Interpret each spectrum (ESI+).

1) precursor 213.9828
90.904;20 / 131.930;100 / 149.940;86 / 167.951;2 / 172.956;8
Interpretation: Likely inorganic or metal-containing ion. Confidence 0.80. tR 7.4 min.

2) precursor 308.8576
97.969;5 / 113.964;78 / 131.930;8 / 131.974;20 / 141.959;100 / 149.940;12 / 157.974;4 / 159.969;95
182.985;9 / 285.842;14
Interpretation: Likely inorganic or metal-containing ion. Confidence 0.80. tR 7.4 min.

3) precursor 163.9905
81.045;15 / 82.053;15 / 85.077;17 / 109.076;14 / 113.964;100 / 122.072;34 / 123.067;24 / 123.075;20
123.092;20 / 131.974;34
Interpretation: No annotation. tR 7.4 min.

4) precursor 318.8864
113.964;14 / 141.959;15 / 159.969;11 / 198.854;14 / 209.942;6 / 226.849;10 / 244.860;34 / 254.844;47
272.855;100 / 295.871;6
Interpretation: Likely inorganic or metal-containing ion. Confidence 0.80. tR 7.4 min.

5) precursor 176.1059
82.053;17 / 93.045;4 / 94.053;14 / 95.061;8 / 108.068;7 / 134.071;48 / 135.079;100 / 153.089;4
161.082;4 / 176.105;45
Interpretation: Small ions: 134.071 C7H8N3+. tR 7.4 min.

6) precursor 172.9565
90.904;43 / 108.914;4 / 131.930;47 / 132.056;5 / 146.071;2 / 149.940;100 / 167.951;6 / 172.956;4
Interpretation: Likely inorganic or metal-containing ion. Confidence 0.80. tR 7.4 min.

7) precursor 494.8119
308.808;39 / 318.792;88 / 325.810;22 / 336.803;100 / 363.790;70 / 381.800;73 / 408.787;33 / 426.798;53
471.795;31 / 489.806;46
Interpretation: Likely inorganic or metal-containing ion. Confidence 0.80. tR 7.4 min.

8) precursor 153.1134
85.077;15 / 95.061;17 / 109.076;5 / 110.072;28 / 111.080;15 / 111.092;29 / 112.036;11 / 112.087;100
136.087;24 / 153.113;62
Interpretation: Composition C7H13N4+; not identified further. A better scan would help confirm this. Confidence 0.98. tR 7.4 min.
Fragment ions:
  85.077: C4H9N2+ (C3H4N2 lost)
  95.061: C5H7N2+ (C2H6N2 lost)
  109.076: C6H9N2+ (CH4N2 lost)
  110.072: C5H8N3+ (C2H5N lost)
  111.092: C6H11N2+ (CH2N2 lost)
  112.087: C5H10N3+ (C2H3N lost)
  136.087: C7H10N3+ (NH3 lost)
  153.113: precursor

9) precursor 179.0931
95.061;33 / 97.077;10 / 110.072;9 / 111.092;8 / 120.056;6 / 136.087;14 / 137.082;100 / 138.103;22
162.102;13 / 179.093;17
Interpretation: Ion C8H11N4O+, likely [M+H]+ of C8H10N4O; structure open. Confidence 0.81. tR 7.4 min.
Fragment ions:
  95.061: C5H7N2+ (C3H4N2O lost)
  97.077: C5H9N2+ (C3H2N2O lost)
  110.072: C5H8N3+ (C3H3NO lost)
  111.092: C6H11N2+ (C2N2O lost)
  120.056: C6H6N3+ (C2H5NO lost)
  136.087: C7H10N3+ (HNCO lost)
  137.082: C6H9N4+ (C2H2O lost)
  179.093: precursor

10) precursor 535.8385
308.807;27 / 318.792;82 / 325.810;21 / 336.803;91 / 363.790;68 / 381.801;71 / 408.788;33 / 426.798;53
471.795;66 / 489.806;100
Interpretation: Likely inorganic or metal-containing ion. Confidence 0.80. tR 7.5 min.

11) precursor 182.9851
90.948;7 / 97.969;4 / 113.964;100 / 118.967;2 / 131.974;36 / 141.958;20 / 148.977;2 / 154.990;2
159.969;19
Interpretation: Likely inorganic or metal-containing ion. Confidence 0.80. tR 7.5 min.

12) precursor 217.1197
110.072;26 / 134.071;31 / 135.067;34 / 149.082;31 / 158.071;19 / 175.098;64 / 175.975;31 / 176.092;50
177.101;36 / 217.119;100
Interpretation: Ion formula probably C10H13N6+. Confidence 0.74. tR 7.5 min.
Fragment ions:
  110.072: C5H8N3+ (C5H5N3 lost)
  134.071: C7H8N3+ (C3H5N3 lost)
  135.067: C6H7N4+ (C4H6N2 lost)
  149.082: C7H9N4+ (C3H4N2 lost)
  158.071: C9H8N3+ (CH5N3 lost)
  175.098: C9H11N4+ (CH2N2 lost)
  176.092: C8H10N5+ (C2H3N lost)
  177.101: C8H11N5+•
  217.119: precursor

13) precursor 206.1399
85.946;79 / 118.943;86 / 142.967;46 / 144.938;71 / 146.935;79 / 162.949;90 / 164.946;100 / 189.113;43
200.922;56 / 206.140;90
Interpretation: Composition C10H16N5+; not identified further. A better scan would help confirm this. Much of the strong signal is not assigned to this ion. tR 7.5 min.

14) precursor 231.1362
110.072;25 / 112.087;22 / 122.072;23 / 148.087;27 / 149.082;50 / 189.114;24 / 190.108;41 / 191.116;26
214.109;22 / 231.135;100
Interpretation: Mass differences fit NH3 to 214.109. Small ions: 149.082 C7H9N4+, 148.087 C8H10N3+, 122.072 C6H8N3+, 112.087 C5H10N3+, 110.072 C5H8N3+. tR 7.5 min.

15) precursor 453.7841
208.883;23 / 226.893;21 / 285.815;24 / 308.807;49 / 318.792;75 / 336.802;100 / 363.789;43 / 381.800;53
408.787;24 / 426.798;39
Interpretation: Likely inorganic or metal-containing ion. Confidence 0.80. tR 7.5 min.

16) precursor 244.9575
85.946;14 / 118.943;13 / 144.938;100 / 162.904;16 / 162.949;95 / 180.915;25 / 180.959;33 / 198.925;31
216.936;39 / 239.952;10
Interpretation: Likely inorganic or metal-containing ion. Confidence 0.80. tR 7.5 min.

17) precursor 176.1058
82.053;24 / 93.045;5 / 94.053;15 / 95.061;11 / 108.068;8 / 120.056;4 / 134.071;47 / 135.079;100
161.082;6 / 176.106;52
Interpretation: Small ions: 134.071 C7H8N3+. tR 7.5 min.

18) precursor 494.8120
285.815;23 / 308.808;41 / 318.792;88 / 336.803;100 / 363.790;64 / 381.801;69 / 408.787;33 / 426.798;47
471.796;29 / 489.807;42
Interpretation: Likely inorganic or metal-containing ion. Confidence 0.80. tR 7.5 min.

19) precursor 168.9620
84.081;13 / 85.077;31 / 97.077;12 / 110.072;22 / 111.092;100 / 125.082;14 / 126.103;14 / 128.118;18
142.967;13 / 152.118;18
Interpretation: Unassigned. tR 7.5 min.

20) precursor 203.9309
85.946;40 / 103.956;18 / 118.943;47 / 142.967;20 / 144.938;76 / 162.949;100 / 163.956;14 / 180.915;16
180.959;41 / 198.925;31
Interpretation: Likely inorganic or metal-containing ion. Confidence 0.80. tR 7.5 min.

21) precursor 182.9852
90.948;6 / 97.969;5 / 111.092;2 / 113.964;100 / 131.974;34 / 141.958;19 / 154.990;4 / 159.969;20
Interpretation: Likely inorganic or metal-containing ion. Confidence 0.80. tR 7.5 min.

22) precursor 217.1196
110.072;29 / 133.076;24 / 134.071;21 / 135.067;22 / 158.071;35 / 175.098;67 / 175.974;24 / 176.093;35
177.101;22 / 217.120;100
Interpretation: Ion formula probably C10H13N6+. Confidence 0.74. tR 7.6 min.
Fragment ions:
  110.072: C5H8N3+ (C5H5N3 lost)
  133.076: C8H9N2+ (C2H4N4 lost)
  134.071: C7H8N3+ (C3H5N3 lost)
  135.067: C6H7N4+ (C4H6N2 lost)
  158.071: C9H8N3+ (CH5N3 lost)
  175.098: C9H11N4+ (CH2N2 lost)
  176.093: C8H10N5+ (C2H3N lost)
  177.101: C8H11N5+•
  217.120: precursor

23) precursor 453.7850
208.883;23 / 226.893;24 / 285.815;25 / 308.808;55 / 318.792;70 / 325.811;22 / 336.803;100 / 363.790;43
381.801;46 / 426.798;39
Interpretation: Likely inorganic or metal-containing ion. Confidence 0.80. tR 7.6 min.

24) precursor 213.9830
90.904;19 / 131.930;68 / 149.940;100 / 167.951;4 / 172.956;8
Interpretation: Likely inorganic or metal-containing ion. Confidence 0.80. tR 7.6 min.

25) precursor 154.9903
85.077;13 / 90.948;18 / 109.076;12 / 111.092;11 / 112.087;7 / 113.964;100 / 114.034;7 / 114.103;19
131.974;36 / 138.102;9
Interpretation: Likely inorganic or metal-containing ion. A better scan would help confirm this. Confidence 0.78. tR 7.6 min.

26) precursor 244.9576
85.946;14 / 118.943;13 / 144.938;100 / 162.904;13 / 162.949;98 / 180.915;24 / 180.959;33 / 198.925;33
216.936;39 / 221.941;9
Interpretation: Likely inorganic or metal-containing ion. Confidence 0.80. tR 7.6 min.

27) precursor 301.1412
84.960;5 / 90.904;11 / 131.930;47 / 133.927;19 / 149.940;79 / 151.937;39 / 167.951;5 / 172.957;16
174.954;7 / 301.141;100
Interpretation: Ion formula probably C16H22NaO4+. The call may need more than this one scan. Much of the strong signal is not assigned to this ion. tR 7.6 min.

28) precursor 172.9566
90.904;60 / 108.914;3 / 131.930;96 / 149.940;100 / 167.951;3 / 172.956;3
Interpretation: Likely inorganic or metal-containing ion. Confidence 0.80. tR 7.6 min.

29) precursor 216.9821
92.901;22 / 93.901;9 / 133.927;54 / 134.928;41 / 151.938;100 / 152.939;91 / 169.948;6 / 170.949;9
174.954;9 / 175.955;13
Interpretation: Likely inorganic or metal-containing ion. Confidence 0.80. tR 7.6 min.

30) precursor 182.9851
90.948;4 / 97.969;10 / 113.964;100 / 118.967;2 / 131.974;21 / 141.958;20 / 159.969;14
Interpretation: Likely inorganic or metal-containing ion. Confidence 0.80. tR 7.6 min.

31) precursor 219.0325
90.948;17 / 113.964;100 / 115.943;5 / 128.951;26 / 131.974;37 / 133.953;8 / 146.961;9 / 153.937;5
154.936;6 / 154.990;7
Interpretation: Likely inorganic or metal-containing ion. Confidence 0.80. tR 7.6 min.

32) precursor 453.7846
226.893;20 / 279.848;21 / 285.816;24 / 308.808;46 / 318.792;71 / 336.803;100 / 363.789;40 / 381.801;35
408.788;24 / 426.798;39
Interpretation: Likely inorganic or metal-containing ion. Confidence 0.80. tR 7.7 min.

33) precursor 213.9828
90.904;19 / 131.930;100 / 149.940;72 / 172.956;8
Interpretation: Likely inorganic or metal-containing ion. Confidence 0.80. tR 7.7 min.

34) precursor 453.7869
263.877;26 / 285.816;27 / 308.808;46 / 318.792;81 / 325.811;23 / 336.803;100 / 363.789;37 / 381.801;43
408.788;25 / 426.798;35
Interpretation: Likely inorganic or metal-containing ion. Confidence 0.80. tR 7.7 min.

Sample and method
Mass spectrometer: Q Exactive
Preparation in this study: PPL solid-phase extracts of seawater, native spray infusion with iron addition, Q Exactive mass spectrometer.
Run type: pooled QC
Method: native spray with iron addition, Q Exactive
Study: CCE 2017 Functional Metabolomics (Native Spray - Iron Addition)
